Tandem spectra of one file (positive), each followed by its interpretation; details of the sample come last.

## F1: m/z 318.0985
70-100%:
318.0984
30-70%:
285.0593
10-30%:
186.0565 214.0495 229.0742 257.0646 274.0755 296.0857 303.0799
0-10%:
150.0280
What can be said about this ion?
Best ion formula, uncertain: C16H16NO6+. Elutes at 4.4 min.

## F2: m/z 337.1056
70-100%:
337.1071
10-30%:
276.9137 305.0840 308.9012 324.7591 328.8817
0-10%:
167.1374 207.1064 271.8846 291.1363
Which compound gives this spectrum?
Best ion formula, uncertain: C18H18NaO5+. Another ion of the same compound would help confirm this. Elutes at 4.6 min.

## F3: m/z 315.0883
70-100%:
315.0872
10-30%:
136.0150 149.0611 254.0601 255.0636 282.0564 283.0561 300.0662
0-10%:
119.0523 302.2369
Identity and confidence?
Best ion formula, uncertain: C17H15O6+. Elutes at 4.8 min.

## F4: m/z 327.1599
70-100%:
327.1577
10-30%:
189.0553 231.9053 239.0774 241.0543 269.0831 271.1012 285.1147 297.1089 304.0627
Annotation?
Best ion formula, uncertain: C20H23O4+. Elutes at 4.7 min.

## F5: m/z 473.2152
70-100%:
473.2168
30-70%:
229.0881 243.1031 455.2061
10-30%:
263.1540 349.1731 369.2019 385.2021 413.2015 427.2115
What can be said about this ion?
Composition C26H33O8+; not identified further. A better scan would help confirm this. Elutes at 4.7 min.

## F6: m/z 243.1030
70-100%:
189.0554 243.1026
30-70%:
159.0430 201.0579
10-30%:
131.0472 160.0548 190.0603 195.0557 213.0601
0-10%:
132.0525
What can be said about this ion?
Best ion formula, uncertain: C15H15O3+. Elutes at 5.0 min.

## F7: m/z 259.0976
70-100%:
259.0979 [C15H15O4+ precursor]
10-30%:
229.0503 [C13H9O4+ (loss of C2H6)]
0-10%:
189.0554 [C11H9O3+ (loss of C4H6O)] 201.0542 [C12H9O3+ (loss of C3H6O)] 205.0482 [C11H9O4+ (loss of C4H6)] 217.0522 227.0713 [C14H11O3+ (loss of CH4O)] 229.0894 243.0661 [C14H11O4+ (loss of CH4)] 252.9473
Annotation?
C15H15O4+; most likely C15H14O4 as [M+H]+. No structure assigned. Elutes at 4.2 min.
Structure candidates for C15H14O4 [M+H]+, most likely first: Xanthoxyletin, COc1c2c(cc3oc(=O)ccc13)OC(C)(C)C=C2 0.24; 5-Methoxyseselin, COc1cc2c(c3oc(=O)ccc13)C=CC(C)(C)O2 0.07; not listed 0.69

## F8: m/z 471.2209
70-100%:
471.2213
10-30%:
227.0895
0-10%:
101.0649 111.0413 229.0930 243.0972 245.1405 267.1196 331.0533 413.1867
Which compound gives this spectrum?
Composition C21H36NaO10+; not identified further. A better scan would help confirm this. Elutes at 4.3 min.

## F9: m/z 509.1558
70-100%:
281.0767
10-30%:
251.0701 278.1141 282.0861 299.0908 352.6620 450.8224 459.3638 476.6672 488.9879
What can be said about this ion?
Candidate ion formulas, none certain: C26H25N2O9+ 0.38. Elutes at 4.6 min.

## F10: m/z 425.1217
70-100%:
425.1208 [C21H22NaO8+ precursor]
30-70%:
395.0738 [C19H16NaO8+ (loss of C2H6)]
0-10%:
282.8603 364.8631 379.4023 393.4228 396.0831 410.0939 411.1038 [C20H20NaO8+ (loss of CH2)] 413.0838
What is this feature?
C21H22NaO8+; most likely C21H22O8 as [M+Na]+. No structure assigned. A better scan would help confirm this. Elutes at 5.2 min.

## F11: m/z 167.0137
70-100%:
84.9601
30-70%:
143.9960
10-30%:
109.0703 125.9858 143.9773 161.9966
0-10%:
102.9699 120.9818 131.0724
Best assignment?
Reads as manganese adduct ion (MnC6H10NO+). Elutes at 4.5 min.

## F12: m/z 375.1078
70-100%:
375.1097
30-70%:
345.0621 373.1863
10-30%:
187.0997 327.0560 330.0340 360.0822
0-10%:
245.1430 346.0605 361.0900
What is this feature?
Composition C19H19O8+; not identified further. A better scan would help confirm this. Elutes at 5.3 min.

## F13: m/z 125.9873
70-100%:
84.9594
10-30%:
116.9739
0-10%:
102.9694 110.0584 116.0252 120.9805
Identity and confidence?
Likely inorganic or metal-containing ion. Elutes at 5.1 min.

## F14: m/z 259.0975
70-100%:
259.0962 [C15H15O4+ precursor]
10-30%:
229.0502 [C13H9O4+ (loss of C2H6)]
0-10%:
189.0585 201.0548 [C12H9O3+ (loss of C3H6O)] 205.0497 [C11H9O4+ (loss of C4H6)] 217.0500 [C12H9O4+ (loss of C3H6)] 227.0689 [C14H11O3+ (loss of CH4O)] 234.9466 244.0733 252.9500
Which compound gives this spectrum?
C15H15O4+; most likely C15H14O4 as [M+H]+. No structure assigned. A better scan would help confirm this. Elutes at 5.4 min.

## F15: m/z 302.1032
70-100%:
287.0781 302.1017 [C16H16NO5+ precursor]
30-70%:
244.0614 [C13H10NO4+ (loss of C3H6O)]
10-30%:
272.0564 [C14H10NO5+ (loss of C2H6)]
0-10%:
212.9191 230.0849 259.1004 278.9492 286.0702 [C15H12NO5+ (loss of CH4)] 288.0867 [C15H14NO5+ (loss of CH2)]
What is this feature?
C16H16NO5+; most likely C16H15NO5 as [M+H]+. No structure assigned. A better scan would help confirm this. Elutes at 4.9 min.

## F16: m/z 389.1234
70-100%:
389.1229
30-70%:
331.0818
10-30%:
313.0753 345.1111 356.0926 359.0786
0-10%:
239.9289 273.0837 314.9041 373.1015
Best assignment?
Likely Artemetin, COc1ccc(-c2oc3cc(OC)c(OC)c(O)c3c(=O)c2OC)cc1OC or a close isomer (C20H20O8, [M+H]+). Elutes at 5.4 min.

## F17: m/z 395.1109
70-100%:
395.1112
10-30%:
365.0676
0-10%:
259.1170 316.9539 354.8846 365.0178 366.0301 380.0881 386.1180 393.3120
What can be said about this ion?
Composition C20H20NaO7+; not identified further. A better scan would help confirm this. Elutes at 4.9 min.

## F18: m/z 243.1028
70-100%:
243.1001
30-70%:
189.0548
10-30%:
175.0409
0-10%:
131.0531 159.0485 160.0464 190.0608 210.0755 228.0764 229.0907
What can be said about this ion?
Composition C15H15O3+; not identified further. Elutes at 4.4 min.

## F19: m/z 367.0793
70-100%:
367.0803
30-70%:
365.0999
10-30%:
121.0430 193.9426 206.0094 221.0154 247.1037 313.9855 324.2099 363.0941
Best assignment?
Best ion formula, uncertain: C18H16NaO7+. Another ion of the same compound would help confirm this. Some main peaks are unassigned, so the spectrum may be mixed. Elutes at 4.9 min.

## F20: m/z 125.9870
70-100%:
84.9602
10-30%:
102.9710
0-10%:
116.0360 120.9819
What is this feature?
Reads as calcium adduct ion (CaC3H4NO2+). Elutes at 4.3 min.

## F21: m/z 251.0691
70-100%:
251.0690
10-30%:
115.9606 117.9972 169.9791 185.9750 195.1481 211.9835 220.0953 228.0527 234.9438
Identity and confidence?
Best ion formula, uncertain: C14H12NaO3+. Another ion of the same compound would help confirm this. Some main peaks are unassigned, so the spectrum may be mixed. Elutes at 5.1 min.

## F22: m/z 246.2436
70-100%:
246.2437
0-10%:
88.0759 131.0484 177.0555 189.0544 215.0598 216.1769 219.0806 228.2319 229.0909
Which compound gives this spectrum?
Best ion formula, uncertain: C14H32NO2+. A better scan would help confirm this. Elutes at 4.2 min.

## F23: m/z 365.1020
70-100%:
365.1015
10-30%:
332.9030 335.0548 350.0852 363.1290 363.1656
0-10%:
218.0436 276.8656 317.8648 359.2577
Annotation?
Composition C19H18NaO6+; not identified further. A better scan would help confirm this. Elutes at 5.3 min.

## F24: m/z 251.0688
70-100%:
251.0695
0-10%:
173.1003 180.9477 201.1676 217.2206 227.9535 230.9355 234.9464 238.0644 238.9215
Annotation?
Composition C14H12NaO3+; not identified further. Another ion of the same compound would help confirm this. Elutes at 4.6 min.

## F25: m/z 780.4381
70-100%:
780.4442 [C39H58N9O8+ precursor]
30-70%:
256.1453 284.1435
10-30%:
125.0700 [C6H9N2O+] 355.1779 397.2285 483.2390 503.5789 667.3471 [C34H47N6O8+ (loss of C5H11N3)] 668.3745 [C34H50N7O7+ (loss of C5H8N2O)]
What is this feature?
C39H58N9O8+; most likely C39H57N9O8 as [M+H]+. No structure assigned. Class: Carboxylic acids and derivatives. A better scan would help confirm this. Elutes at 4.8 min.

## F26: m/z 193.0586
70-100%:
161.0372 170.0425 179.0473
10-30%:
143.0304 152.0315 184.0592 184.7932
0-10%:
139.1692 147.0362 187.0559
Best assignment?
Reads as calcium adduct ion (CaC6H17O2S+). Elutes at 5.5 min.

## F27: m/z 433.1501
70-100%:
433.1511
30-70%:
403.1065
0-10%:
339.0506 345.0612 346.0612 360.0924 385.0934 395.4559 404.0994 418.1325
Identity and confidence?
C22H25O9+; most likely C22H24O9 as [M+H]+. No structure assigned. Elutes at 5.5 min.

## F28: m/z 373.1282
70-100%:
373.1273 [C20H21O7+ precursor]
30-70%:
343.0800 [C18H15O7+ (loss of C2H6)]
0-10%:
253.0896 299.0551 [C16H11O6+ (loss of C4H10O)] 315.0898 327.0531 344.0789 348.9446 358.1055 359.1055
Identity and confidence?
C20H21O7+; most likely C20H20O7 as [M+H]+. No structure assigned. Elutes at 4.5 min.

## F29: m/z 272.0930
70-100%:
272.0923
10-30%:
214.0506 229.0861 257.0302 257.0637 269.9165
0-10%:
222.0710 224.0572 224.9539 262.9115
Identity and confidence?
Composition C15H14NO4+; not identified further. A better scan would help confirm this. Elutes at 5.0 min.

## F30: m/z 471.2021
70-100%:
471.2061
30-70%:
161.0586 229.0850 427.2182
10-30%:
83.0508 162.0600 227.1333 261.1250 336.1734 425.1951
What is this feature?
Losses from the precursor: CH2O2 to 425.1951. Elutes at 4.9 min.

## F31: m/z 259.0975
70-100%:
259.0981 [C15H15O4+ precursor]
10-30%:
229.0502 [C13H9O4+ (loss of C2H6)]
0-10%:
189.0556 [C11H9O3+ (loss of C4H6O)] 201.0561 [C12H9O3+ (loss of C3H6O)] 205.0511 [C11H9O4+ (loss of C4H6)] 217.0485 [C12H9O4+ (loss of C3H6)] 217.0727 227.0746 234.9445 252.9499
Identity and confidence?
C15H15O4+; most likely C15H14O4 as [M+H]+. No structure assigned. Elutes at 4.8 min.

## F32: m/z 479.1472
70-100%:
251.0681
10-30%:
252.0744 259.1014 269.0826 [C16H13O4+]
0-10%:
226.1656 246.1235 272.0597 311.8512 438.4871 451.9237
What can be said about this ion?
Composition C28H24NaO6+; not identified further. A better scan would help confirm this. Elutes at 4.7 min.

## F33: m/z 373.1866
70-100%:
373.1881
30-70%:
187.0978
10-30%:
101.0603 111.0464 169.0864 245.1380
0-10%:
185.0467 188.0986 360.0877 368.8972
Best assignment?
Composition C18H29O8+; not identified further. A better scan would help confirm this. Elutes at 5.2 min.

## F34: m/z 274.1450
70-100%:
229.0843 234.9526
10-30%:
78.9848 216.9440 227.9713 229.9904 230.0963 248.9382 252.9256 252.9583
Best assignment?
Composition C16H20NO3+; not identified further. A better scan would help confirm this. Some main peaks are unassigned, so the spectrum may be mixed. Elutes at 4.7 min.

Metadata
Source: Citrus sinensis
MS platform: maXis 4G
Preparation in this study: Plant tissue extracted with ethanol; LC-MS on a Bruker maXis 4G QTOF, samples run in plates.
Health: Survivor
Material: Budwood
Hlb disease rating: 1.5
Genotype: rootstock: Sour Orange
Strain: Parson Brown
Study: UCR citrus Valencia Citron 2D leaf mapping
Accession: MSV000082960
